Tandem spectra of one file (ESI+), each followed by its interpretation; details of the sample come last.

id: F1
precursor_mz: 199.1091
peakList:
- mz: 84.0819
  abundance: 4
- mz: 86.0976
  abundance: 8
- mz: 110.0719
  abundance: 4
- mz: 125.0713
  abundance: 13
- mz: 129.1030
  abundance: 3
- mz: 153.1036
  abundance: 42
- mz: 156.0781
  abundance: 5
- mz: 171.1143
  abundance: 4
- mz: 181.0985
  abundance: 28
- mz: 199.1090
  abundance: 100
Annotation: Likely formula C9H14N2O3 ([M+H]+, ion C9H15N2O3+). tR 35 s.

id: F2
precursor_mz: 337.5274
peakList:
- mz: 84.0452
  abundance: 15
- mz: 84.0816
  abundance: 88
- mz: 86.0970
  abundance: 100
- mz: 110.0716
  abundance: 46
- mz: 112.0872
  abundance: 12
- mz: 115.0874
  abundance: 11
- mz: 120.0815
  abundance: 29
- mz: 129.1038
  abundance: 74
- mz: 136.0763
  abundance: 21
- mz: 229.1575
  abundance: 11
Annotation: Low-mass fragments fit 136.0763 C8H10NO+, 120.0815 C8H10N+, 115.0874 C5H11N2O+, 86.0970 C5H12N+, 84.0816 C5H10N+, 84.0452 C4H6NO+. tR 136 s.

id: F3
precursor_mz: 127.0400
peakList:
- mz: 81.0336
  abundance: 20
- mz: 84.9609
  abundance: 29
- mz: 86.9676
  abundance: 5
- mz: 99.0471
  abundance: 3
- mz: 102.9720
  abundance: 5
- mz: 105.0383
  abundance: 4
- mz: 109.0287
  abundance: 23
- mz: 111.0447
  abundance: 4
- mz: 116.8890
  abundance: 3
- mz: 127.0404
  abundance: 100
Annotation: The ion is C6H7O3+. tR 119 s.

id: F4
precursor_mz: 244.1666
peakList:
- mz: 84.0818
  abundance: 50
  annotation: "C5H10N+"
- mz: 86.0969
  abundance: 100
  annotation: "C5H12N+"
- mz: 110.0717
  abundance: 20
  annotation: "C5H8N3+"
- mz: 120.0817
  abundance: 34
  annotation: "C8H10N+"
- mz: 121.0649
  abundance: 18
  annotation: "C8H9O+"
- mz: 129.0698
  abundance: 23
  annotation: "C10H9+"
- mz: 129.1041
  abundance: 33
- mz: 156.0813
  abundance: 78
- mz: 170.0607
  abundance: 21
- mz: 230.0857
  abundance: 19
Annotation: Tentative composition C11H22N3O3+. Likely class: Carboxylic acids and derivatives. Confidence 0.83. tR 126 s.

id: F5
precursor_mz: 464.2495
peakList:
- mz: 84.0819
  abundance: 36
  annotation: "C5H10N+"
- mz: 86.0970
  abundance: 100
  annotation: "C5H12N+"
- mz: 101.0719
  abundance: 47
  annotation: "C4H9N2O+"
- mz: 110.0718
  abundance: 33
  annotation: "C5H8N3+"
- mz: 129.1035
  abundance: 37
  annotation: "C6H13N2O+"
- mz: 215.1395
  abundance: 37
  annotation: "C10H19N2O3+"
- mz: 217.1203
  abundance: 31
  annotation: "C12H18NaO2+"
- mz: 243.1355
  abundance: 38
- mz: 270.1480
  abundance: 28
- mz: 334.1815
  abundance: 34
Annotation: Likely formula C20H35N5O6 ([M+Na]+, ion C20H35N5NaO6+). Another ion of the same compound would help confirm this. Confidence 0.71. tR 134 s.

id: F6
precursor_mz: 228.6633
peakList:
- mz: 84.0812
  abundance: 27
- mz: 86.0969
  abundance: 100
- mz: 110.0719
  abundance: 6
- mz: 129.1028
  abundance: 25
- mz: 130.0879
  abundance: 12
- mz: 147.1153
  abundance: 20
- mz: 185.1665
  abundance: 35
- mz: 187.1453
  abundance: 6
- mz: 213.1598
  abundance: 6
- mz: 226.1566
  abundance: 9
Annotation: Not annotated. tR 44 s.

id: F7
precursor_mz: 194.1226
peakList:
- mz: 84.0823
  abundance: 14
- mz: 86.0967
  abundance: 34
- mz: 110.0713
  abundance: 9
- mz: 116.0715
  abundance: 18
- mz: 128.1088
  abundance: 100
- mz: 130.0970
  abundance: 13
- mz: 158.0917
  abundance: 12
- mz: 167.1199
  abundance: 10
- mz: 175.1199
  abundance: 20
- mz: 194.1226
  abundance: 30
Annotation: Low-mass fragments fit 86.0967 C5H12N+. tR 52 s.

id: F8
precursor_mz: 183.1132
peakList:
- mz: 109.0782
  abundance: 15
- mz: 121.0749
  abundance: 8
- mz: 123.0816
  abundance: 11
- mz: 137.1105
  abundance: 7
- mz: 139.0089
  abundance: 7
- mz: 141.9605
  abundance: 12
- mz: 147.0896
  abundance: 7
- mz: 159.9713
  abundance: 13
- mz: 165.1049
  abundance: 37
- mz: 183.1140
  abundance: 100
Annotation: Tentative composition C9H15N2O2+. tR 101 s.

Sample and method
Organism: Eggerthella lenta
Instrument: maXis
Preparation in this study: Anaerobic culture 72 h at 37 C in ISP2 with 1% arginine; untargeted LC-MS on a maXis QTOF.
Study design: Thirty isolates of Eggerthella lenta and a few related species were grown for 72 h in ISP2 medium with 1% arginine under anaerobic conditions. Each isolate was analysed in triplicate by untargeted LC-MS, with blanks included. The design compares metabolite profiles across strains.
Medium: ISP2 with 1% arginine
Setting: anaerobic, 37 C
Method: maXis
Time: 72 h
Strain: DSM2243DSMZ
Dataset: UCSF E lenta cultures of 30 isolates
Keywords: culture
